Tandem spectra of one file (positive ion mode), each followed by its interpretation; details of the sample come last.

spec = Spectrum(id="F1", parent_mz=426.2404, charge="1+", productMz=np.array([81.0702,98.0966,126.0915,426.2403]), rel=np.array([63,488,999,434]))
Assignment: Small ions: 126.0915 C7H12NO+, 98.0966 C6H12N+, 81.0702 C6H9+. Formula candidates: C22H37NO5P+ (100% of fragment height). If right, neutral C22H36NO5P, [M+H]+. Elutes at 629 s.

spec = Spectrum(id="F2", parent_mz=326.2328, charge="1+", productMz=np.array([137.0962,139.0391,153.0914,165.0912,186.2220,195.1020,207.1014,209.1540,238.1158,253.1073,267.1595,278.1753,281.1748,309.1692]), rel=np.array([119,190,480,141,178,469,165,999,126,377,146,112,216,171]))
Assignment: Precursor loses C2H7N to 281.1748, C3H9N to 267.1595. C18H32NO4+; most likely C18H28O4 as [M+NH4]+. No structure assigned. (p = 0.89). Elutes at 609 s.

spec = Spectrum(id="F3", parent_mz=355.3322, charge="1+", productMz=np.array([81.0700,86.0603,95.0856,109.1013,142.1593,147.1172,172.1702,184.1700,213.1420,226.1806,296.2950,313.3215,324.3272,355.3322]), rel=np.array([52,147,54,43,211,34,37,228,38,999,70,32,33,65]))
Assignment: Peaks explained: 226.1806 C13H24NO2+, 184.1700 C11H22NO+, 142.1593 C9H20N+. C21H43N2O2+; most likely C21H42N2O2 as [M+H]+. No structure assigned. (p = 0.88). Elutes at 629 s.

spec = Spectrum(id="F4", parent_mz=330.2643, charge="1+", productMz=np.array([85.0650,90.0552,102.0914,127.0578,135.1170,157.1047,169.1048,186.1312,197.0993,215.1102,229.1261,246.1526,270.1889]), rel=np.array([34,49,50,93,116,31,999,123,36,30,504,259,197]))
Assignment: Ion formula probably C18H36NO4+. Some main peaks are unassigned, so the spectrum may be mixed. Elutes at 624 s.

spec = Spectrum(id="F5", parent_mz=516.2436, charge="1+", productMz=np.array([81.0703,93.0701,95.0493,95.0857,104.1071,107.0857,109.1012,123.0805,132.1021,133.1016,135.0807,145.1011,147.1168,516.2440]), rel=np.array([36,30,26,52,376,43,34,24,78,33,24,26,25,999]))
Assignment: Small ions: 132.1021 C6H14NO2+, 107.0857 C8H11+, 104.1071 C5H14NO+, 95.0857 C7H11+, 81.0703 C6H9+. Commonly read as 104.1071 (choline), though other structures fit. Formula candidates: C24H38NO11+ (100% of fragment height). Elutes at 603 s.

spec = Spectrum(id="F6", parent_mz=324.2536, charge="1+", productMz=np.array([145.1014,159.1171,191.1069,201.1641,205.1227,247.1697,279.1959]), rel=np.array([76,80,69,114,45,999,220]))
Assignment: Precursor loses C2H7N to 279.1959. Assigned ions: 279.1959 C17H27O3+, 247.1697 C16H23O2+. C19H34NO3+; most likely C19H30O3 as [M+NH4]+. No structure assigned. (p = 0.88). Elutes at 615 s.

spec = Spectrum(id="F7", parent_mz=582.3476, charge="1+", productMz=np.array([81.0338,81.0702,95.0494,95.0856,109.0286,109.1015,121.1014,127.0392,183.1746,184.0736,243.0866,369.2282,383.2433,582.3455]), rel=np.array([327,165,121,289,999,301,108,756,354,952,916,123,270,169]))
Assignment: Small ions: 127.0392 C6H7O3+, 109.1015 C8H13+, 109.0286 C6H5O2+, 95.0856 C7H11+, 81.0338 C5H5O+. Formula candidates: C31H52NO7S+ (97% of fragment height). Elutes at 607 s.

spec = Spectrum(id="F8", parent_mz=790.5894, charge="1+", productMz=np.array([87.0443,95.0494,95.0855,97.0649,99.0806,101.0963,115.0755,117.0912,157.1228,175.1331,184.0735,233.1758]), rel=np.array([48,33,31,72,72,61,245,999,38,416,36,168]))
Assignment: Likely CC(O)COC(C)COC(C)COC(C)COC(C)COC(C)COC(C)COC(C)COC(C)COC(C)COC(C)COC(C)COC(C)CO (C39H80O14, [M+NH4]+). Likely class: Organooxygen compounds. (p = 0.74). Elutes at 600 s.
Ranked candidates for C39H80O14 [M+NH4]+: CC(O)COC(C)COC(C)COC(C)COC(C)COC(C)COC(C)COC(C)COC(C)COC(C)COC(C)COC(C)COC(C)CO (74%); something else (26%)

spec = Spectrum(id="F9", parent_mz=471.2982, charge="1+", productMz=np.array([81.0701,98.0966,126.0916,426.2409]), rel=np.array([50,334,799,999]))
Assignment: Precursor loses C2H7N to 426.2409. Small ions: 126.0916 C7H12NO+, 98.0966 C6H12N+, 81.0701 C6H9+. Elutes at 628 s.

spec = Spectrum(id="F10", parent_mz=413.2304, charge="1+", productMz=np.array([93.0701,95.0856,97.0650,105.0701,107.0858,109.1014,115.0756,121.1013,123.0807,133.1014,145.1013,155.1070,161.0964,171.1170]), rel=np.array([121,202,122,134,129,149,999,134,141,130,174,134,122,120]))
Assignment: C18H38O8P+; most likely C18H37O8P as [M+H]+. No structure assigned. This ion alone may not settle the call. (p = 0.80). Elutes at 606 s.

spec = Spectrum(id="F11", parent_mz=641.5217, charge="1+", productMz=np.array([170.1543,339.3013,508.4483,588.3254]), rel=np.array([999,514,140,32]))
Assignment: Small ions: 170.1543 C10H20NO+. Formula candidates: C35H69N4O6+ (96% of fragment height). Elutes at 598 s.

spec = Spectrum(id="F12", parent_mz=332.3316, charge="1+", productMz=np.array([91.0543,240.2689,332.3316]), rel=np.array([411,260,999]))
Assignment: [M]+ of C23H42N: Benzyl-dimethyl-tetradecylammonium, CCCCCCCCCCCCCC[N+](C)(C)Cc1ccccc1, or an isomer much like it. (p = 0.97). Elutes at 604 s.
Ranked candidates for C23H42N [M]+: Benzyl-dimethyl-tetradecylammonium, CCCCCCCCCCCCCC[N+](C)(C)Cc1ccccc1 (97%); something else (3%)

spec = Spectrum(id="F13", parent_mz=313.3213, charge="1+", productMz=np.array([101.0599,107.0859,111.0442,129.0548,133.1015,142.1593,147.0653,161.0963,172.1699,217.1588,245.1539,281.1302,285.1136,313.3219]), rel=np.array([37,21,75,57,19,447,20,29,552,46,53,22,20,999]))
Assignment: C19H41N2O+; most likely C19H40N2O as [M+H]+. No structure assigned. (p = 0.74). Elutes at 621 s.

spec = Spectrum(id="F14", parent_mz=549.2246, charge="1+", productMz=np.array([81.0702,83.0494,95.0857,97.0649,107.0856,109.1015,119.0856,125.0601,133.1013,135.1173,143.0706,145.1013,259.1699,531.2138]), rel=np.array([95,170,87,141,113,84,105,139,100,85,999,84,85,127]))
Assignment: Precursor loses H2O to 531.2138. Small ions: 143.0706 C7H11O3+, 125.0601 C7H9O2+, 107.0856 C8H11+, 97.0649 C6H9O+, 83.0494 C5H7O+. Formula candidates: C28H38O9P+ (100% of fragment height); C30H33N2O8+ (100% of fragment height). Elutes at 598 s.

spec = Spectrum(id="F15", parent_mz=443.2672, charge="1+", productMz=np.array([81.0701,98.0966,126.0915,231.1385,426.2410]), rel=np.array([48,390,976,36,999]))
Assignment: Precursor loses NH3 to 426.2410. Small ions: 126.0915 C7H12NO+, 98.0966 C6H12N+. Formula candidates: C27H36N2NaO2+ (95% of fragment height). Elutes at 626 s.

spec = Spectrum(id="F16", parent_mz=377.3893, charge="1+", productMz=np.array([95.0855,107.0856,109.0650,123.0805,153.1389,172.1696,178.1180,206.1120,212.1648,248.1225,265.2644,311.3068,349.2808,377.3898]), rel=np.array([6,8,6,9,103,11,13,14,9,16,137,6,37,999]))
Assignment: [M]+ of C25H49N2; best candidate, uncertain: 2-hexyl-1,3-dioctylimidazol-1-ium, CCCCCCCCn1cc[n+](CCCCCCCC)c1CCCCCC. (p = 0.54). Elutes at 620 s.
Ranked candidates for C25H49N2 [M]+: 2-hexyl-1,3-dioctylimidazol-1-ium, CCCCCCCCn1cc[n+](CCCCCCCC)c1CCCCCC (54%); something else (46%)

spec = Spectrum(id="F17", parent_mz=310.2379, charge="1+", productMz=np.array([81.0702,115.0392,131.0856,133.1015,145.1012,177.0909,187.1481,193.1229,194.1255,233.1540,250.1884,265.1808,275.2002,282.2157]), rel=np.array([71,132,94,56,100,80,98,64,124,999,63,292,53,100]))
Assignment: Precursor loses C2H7N to 265.1808. Ion formula probably C18H32NO3+. This ion alone may not settle the call. (p = 0.57). Elutes at 610 s.

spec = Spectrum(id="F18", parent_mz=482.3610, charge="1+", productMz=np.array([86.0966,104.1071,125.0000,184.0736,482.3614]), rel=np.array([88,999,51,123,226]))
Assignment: Fragment formulas: 184.0736 C5H15NO4P+, 125.0000 C2H6O4P+, 104.1071 C5H14NO+, 86.0966 C5H12N+. Likely the lipid LPC O-16:0 (C24H52NO6P, [M+H]+). (p = 0.84). Elutes at 611 s.

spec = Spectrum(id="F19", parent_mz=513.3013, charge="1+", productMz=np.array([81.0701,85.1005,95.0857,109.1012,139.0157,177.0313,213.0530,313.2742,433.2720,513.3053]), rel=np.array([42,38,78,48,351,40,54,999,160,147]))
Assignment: Small ions: 95.0857 C7H11+. Formula candidates: C29H46NaO4S+ (80% of fragment height). Elutes at 602 s.

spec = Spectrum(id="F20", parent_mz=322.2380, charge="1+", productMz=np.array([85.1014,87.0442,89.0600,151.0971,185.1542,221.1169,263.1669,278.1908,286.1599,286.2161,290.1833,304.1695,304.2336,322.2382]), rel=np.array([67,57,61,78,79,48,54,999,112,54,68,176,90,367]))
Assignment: Main product ions: 286.2161 C19H28NO+, 221.1169 C13H17O3+, 185.1542 C11H21O2+, 87.0442 C4H7O2+, 85.1014 C6H13+. C19H32NO3+; most likely C19H28O3 as [M+NH4]+. No structure assigned. Some main peaks are unassigned, so the spectrum may be mixed. Elutes at 616 s.

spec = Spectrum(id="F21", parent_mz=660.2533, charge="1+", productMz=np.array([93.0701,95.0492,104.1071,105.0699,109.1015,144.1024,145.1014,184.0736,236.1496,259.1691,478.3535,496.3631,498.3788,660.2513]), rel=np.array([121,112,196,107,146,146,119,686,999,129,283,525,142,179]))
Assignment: Small ions: 145.1014 C11H13+, 144.1024 C7H14NO2+, 109.1015 C8H13+, 104.1071 C5H14NO+, 93.0701 C7H9+. Commonly read as 104.1071 (choline), though other structures fit. Elutes at 616 s.

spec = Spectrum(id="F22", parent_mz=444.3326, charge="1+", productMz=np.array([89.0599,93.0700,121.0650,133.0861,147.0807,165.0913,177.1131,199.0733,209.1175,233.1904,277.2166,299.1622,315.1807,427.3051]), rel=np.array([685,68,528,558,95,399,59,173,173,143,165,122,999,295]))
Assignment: [M+NH4]+ of C24H42O6; a weak lead is CC(C)(C)CC(C)(C)c1ccc(OCCOCCOCCOCCOCCO)cc1 or something close to it. Likely class: Benzene and substituted derivatives. (p = 0.52). Elutes at 618 s.
Ranked candidates for C24H42O6 [M+NH4]+: CC(C)(C)CC(C)(C)c1ccc(OCCOCCOCCOCCOCCO)cc1 (35%); something else (65%)

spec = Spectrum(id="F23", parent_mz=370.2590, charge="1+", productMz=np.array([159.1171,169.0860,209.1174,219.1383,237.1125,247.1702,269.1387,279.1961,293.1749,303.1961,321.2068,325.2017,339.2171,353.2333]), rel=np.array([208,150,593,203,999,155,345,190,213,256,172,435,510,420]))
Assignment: Precursor loses NH3 to 353.2333, CH5N to 339.2171, C2H7N to 325.2017, C3H9NO2 to 279.1961. Fragments: 339.2171 C19H31O5+, 209.1174 C12H17O3+. C20H36NO5+; most likely C20H32O5 as [M+NH4]+. No structure assigned. (p = 0.99). Elutes at 602 s.

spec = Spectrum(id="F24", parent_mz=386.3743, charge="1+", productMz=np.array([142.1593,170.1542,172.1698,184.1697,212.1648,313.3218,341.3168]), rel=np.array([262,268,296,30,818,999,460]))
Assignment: Precursor loses C2H7N to 341.3168. Ion formula probably C22H48N3O2+. (p = 0.85). Elutes at 622 s.

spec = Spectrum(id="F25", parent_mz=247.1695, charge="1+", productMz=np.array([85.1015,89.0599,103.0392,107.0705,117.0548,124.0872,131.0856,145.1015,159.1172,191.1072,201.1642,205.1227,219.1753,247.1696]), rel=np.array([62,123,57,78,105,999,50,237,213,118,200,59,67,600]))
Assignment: Precursor loses CH2O2 to 201.1642, C4H8 to 191.1072. The ion is C16H23O2+. This scan alone may not settle the call. Elutes at 615 s.

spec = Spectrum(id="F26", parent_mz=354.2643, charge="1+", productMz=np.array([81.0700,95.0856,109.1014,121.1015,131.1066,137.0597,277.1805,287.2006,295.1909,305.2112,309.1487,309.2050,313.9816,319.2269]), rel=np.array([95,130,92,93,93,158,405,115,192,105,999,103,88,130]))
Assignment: Precursor loses H2O + NH3 to 319.2269, C3H9N to 295.1909. Peaks explained: 319.2269 C20H31O3+, 295.1909 C17H27O4+, 287.2006 C19H27O2+, 277.1805 C17H25O3+, 137.0597 C8H9O2+, 95.0856 C7H11+. Ion formula probably C20H36NO4+. (p = 0.85). Elutes at 630 s.
Ranked candidates for C20H32O4 [M+NH4]+: Prostaglandin A1, CCCCCC(O)C=CC1C=CC(=O)C1CCCCCCC(=O)O (12%); something else (88%)

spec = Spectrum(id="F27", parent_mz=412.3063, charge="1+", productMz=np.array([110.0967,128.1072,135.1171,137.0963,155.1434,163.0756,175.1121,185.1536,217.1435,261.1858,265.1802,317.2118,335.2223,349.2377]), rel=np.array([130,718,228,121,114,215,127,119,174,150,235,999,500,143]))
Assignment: Ion formula probably C23H42NO5+. (p = 0.75). Elutes at 619 s.

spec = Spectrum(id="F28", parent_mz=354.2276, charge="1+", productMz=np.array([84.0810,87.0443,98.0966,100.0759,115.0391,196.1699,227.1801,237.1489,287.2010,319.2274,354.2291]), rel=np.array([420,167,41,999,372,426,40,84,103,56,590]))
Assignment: Ion formula probably C19H32NO5+. (p = 0.80). Elutes at 621 s.

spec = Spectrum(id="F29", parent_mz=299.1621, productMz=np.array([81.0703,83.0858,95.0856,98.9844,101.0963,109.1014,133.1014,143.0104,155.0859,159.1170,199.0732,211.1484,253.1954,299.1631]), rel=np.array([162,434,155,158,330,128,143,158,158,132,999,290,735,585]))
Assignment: Peaks explained: 199.0732 C6H16O5P+, 101.0963 C6H13O+, 83.0858 C6H11+, 81.0703 C6H9+. [M+H]+ of C12H27O6P; probably Bis(2-butoxyethyl) hydrogen phosphate, CCCCOCCOP(=O)(O)OCCOCCCC or a near isomer. (p = 0.80). Elutes at 620 s.
Ranked candidates for C12H27O6P [M+H]+: Bis(2-butoxyethyl) hydrogen phosphate, CCCCOCCOP(=O)(O)OCCOCCCC (30%); something else (70%)

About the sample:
Source given for the study: Ocean Environmental Samples
Mass spectrometer: Q Exactive
Method: Q Exactive LC-MS
Title: 220420 PlumesBlooms EnvMetabOrbi
